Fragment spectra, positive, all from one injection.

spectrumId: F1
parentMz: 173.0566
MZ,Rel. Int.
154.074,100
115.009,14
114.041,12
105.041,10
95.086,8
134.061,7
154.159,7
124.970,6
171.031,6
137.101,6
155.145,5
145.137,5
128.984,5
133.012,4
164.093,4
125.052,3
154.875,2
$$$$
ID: Unknown. RT = 1.6 min

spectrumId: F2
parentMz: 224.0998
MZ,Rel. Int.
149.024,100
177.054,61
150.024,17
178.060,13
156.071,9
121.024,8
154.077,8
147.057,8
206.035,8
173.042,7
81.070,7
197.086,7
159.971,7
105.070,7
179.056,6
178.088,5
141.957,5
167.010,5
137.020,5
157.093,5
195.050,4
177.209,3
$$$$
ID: Unassigned. RT = 1.7 min

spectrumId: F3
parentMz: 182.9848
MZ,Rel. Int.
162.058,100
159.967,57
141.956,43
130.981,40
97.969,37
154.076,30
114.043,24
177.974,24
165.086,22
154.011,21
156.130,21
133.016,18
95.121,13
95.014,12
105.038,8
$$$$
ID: Likely inorganic or metal-containing ion. A better scan would help confirm this. RT = 1.7 min

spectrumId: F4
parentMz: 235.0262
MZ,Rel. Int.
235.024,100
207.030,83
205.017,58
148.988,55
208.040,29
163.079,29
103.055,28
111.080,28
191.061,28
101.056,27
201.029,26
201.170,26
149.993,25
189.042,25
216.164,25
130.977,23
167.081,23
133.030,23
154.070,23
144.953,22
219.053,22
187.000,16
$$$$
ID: Losses from the precursor: CO to 207.030. Small ions: 103.055 C8H7+. RT = 1.7 min

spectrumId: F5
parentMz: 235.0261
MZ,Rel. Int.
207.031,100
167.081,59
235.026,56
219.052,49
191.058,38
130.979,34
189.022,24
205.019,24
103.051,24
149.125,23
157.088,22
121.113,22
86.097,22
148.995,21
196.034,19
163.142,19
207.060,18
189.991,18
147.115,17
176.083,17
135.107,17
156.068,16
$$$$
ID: Losses from the precursor: CO to 207.031, CH2O2 to 189.022. RT = 1.7 min

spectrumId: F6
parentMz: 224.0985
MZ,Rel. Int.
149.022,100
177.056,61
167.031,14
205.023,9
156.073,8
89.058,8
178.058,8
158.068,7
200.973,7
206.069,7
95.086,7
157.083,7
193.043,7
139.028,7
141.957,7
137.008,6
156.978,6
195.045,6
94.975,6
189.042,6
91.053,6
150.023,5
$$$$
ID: Small ions: 89.058 C4H9O2+. RT = 1.6 min

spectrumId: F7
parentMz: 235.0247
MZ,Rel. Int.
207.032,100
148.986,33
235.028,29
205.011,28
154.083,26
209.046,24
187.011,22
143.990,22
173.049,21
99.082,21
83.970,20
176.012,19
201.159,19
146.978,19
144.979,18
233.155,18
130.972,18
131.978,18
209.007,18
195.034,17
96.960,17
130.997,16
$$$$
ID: No confident match or formula. RT = 1.6 min

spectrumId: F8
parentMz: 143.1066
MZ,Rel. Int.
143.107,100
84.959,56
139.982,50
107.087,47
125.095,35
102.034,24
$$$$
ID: C8H15O2+; most likely C8H14O2 as [M+H]+. No structure assigned. RT = 1.8 min

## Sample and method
Source given for the study: Homo sapiens
MS platform: maXis
Study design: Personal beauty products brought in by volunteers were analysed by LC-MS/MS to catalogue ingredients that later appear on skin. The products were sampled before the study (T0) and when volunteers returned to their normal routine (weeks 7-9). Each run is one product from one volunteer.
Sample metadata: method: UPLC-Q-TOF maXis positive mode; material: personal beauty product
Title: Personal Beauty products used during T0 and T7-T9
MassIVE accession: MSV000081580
